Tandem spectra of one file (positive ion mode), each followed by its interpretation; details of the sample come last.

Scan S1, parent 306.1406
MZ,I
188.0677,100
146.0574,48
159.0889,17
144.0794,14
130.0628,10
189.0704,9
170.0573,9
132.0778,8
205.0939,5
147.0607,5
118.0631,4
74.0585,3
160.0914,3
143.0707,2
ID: Tentative formulas, best first: C13H24NO5S+, score 0.12. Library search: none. RT = 106 s

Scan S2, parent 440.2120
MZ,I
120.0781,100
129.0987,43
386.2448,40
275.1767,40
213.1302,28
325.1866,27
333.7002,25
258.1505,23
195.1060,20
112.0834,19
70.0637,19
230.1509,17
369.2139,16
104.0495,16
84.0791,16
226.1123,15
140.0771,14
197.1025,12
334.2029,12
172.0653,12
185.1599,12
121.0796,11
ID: Fragments with one fitting formula: 104.0495 C7H6N+. No formula scored well. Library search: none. RT = 131 s

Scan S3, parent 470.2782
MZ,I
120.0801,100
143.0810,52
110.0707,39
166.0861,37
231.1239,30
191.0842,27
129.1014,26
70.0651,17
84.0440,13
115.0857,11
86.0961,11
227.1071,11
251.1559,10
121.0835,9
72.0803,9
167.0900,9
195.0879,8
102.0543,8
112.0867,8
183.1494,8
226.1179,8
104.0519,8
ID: Fragments with one fitting formula: 102.0543 C4H8NO2+, 86.0961 C5H12N+, 84.0440 C4H6NO+, 72.0803 C4H10N+, 70.0651 C4H8N+. Possible markers: 70.0651 (proline immonium). No formula scored well. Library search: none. RT = 168 s

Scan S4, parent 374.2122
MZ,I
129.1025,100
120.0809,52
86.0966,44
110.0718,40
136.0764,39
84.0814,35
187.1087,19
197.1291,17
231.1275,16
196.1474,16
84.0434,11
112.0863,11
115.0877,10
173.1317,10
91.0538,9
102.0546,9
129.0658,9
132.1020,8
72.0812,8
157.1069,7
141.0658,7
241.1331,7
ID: Ion formula probably C20H28N3O4+. This ion alone may not settle the call. RT = 172 s

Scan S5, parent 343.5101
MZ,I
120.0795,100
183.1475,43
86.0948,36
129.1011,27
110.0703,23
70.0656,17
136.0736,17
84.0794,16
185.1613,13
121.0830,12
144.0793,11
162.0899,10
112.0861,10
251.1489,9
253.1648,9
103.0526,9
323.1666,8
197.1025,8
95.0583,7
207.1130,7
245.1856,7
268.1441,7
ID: Fragments with one fitting formula: 70.0656 C4H8N+. Possible markers: 70.0656 (proline immonium). No formula scored well. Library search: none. RT = 186 s

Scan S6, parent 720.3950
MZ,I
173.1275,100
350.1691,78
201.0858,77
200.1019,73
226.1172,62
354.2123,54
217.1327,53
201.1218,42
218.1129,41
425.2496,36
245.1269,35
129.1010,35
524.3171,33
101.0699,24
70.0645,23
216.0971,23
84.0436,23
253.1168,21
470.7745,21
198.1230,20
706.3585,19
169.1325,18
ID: Fragments with one fitting formula: 70.0645 C4H8N+. Possible markers: 70.0645 (proline immonium). No formula scored well. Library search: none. RT = 205 s

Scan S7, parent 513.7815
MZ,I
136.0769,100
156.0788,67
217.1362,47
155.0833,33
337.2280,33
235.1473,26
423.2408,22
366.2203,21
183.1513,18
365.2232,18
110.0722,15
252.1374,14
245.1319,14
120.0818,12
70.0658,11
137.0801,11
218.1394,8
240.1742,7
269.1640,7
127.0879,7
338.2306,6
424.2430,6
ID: Fragments with one fitting formula: 136.0769 C8H10NO+, 127.0879 C6H11N2O+, 70.0658 C4H8N+. Possible markers: 136.0769 (tyrosine immonium). No formula scored well. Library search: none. RT = 211 s

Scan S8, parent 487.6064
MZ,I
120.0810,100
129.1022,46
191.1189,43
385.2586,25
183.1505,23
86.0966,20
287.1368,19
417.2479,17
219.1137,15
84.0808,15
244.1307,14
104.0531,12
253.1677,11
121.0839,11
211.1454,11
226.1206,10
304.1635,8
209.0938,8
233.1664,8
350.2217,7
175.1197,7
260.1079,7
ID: Fragments with one fitting formula: 86.0966 C5H12N+, 84.0808 C5H10N+. Possible markers: 86.0966 (leucine or isoleucine immonium). No formula scored well. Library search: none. RT = 213 s

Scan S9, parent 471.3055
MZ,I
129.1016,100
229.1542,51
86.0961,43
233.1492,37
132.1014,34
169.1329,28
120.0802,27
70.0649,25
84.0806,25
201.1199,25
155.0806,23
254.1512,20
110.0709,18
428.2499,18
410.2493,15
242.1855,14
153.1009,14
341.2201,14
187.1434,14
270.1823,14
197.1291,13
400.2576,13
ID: Fragments with one fitting formula: 110.0709 C5H8N3+, 86.0961 C5H12N+, 84.0806 C5H10N+, 70.0649 C4H8N+. Possible markers: 110.0709 (histidine immonium), 86.0961 (leucine or isoleucine immonium), 84.0806 (lysine or pipecolate immonium). No formula scored well. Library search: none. RT = 215 s

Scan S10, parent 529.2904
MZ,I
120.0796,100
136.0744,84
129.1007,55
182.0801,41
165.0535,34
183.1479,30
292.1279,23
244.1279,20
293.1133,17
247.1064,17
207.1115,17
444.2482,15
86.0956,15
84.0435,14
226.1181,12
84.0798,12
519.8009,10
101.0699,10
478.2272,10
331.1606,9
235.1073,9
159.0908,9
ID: Fragments with one fitting formula: 86.0956 C5H12N+, 84.0798 C5H10N+. No formula scored well. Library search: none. RT = 218 s

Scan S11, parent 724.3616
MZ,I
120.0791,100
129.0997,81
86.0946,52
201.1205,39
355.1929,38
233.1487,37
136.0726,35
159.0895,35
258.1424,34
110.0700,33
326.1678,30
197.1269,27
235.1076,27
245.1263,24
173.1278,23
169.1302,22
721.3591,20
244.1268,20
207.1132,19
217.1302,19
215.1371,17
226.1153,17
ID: No formula scored well. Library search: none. RT = 235 s

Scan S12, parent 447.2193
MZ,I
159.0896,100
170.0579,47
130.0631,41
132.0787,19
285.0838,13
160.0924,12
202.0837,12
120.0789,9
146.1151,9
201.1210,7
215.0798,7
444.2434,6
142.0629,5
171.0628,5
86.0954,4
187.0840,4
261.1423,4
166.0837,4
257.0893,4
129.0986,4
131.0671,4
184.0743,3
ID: Tentative formulas, best first: C20H35N2O7S+, score 0.09. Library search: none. RT = 235 s

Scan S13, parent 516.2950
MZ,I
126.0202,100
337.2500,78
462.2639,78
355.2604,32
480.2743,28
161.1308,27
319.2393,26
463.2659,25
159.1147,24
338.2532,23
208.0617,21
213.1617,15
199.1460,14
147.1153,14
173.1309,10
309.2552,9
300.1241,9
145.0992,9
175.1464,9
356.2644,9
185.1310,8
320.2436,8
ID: Ion formula probably C26H44NO7S+. What was isolated is the M+2 isotope of that ion. RT = 238 s

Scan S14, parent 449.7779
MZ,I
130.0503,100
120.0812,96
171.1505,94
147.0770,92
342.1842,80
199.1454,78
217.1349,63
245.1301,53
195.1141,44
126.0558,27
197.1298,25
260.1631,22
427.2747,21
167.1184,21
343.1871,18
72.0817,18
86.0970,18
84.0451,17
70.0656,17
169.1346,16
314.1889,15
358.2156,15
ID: Fragments with one fitting formula: 171.1505 C9H19N2O+, 130.0503 C5H8NO3+, 126.0558 C6H8NO2+, 86.0970 C5H12N+, 72.0817 C4H10N+. Possible markers: 86.0970 (leucine or isoleucine immonium). No formula scored well. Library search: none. RT = 244 s

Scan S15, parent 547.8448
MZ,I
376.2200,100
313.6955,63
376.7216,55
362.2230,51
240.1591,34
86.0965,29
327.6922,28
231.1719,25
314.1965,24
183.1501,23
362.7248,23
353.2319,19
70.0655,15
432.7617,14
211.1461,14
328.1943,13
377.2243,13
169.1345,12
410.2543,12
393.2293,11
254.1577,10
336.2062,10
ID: Fragments with one fitting formula: 169.1345 C9H17N2O+, 86.0965 C5H12N+, 70.0655 C4H8N+. Possible markers: 86.0965 (leucine or isoleucine immonium). No formula scored well. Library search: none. RT = 245 s

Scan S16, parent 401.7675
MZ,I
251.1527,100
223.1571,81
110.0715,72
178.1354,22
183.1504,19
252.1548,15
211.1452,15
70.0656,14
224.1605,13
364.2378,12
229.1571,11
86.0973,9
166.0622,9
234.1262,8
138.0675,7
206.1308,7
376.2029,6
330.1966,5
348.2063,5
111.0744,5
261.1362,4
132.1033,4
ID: Fragments with one fitting formula: 86.0973 C5H12N+, 70.0656 C4H8N+. No formula scored well. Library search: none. RT = 246 s

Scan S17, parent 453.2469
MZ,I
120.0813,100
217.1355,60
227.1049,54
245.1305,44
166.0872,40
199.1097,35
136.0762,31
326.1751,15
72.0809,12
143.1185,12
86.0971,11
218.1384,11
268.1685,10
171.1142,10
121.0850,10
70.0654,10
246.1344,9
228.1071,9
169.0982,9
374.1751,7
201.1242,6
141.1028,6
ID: Fragments with one fitting formula: 86.0971 C5H12N+, 72.0809 C4H10N+, 70.0654 C4H8N+. No formula scored well. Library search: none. RT = 249 s

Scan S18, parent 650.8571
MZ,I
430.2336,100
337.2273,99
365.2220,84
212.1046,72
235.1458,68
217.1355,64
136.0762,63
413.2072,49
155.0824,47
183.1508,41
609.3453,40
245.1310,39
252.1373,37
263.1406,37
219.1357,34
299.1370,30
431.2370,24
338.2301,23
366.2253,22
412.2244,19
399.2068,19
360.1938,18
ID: No formula scored well. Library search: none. RT = 251 s

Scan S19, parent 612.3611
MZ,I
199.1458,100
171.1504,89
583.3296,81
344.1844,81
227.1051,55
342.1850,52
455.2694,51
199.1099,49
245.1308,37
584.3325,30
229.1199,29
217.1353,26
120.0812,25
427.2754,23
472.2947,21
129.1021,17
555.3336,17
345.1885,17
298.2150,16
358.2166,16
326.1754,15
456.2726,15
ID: Fragments with one fitting formula: 171.1504 C9H19N2O+. No formula scored well. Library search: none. RT = 258 s

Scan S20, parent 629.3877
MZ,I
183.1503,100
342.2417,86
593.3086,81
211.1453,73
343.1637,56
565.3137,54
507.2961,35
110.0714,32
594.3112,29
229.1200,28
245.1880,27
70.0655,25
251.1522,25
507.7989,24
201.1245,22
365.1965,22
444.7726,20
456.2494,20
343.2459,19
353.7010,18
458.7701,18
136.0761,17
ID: Fragments with one fitting formula: 70.0655 C4H8N+. Possible markers: 70.0655 (proline immonium). No formula scored well. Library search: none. RT = 265 s

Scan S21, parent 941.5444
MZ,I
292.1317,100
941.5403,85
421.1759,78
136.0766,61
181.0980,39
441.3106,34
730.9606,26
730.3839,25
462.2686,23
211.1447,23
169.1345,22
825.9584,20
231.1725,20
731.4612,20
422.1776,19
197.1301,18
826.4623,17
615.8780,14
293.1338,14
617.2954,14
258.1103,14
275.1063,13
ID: Fragments with one fitting formula: 169.1345 C9H17N2O+, 136.0766 C8H10NO+. Possible markers: 136.0766 (tyrosine immonium). No formula scored well. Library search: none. RT = 266 s

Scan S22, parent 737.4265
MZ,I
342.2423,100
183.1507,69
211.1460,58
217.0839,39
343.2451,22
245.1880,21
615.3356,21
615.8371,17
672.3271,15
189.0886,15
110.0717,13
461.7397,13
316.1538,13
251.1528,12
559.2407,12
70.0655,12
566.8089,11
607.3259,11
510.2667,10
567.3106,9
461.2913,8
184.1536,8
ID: Fragments with one fitting formula: 70.0655 C4H8N+. No formula scored well. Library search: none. RT = 268 s

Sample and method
Source: Mus musculus
Instrument: impact
Preparation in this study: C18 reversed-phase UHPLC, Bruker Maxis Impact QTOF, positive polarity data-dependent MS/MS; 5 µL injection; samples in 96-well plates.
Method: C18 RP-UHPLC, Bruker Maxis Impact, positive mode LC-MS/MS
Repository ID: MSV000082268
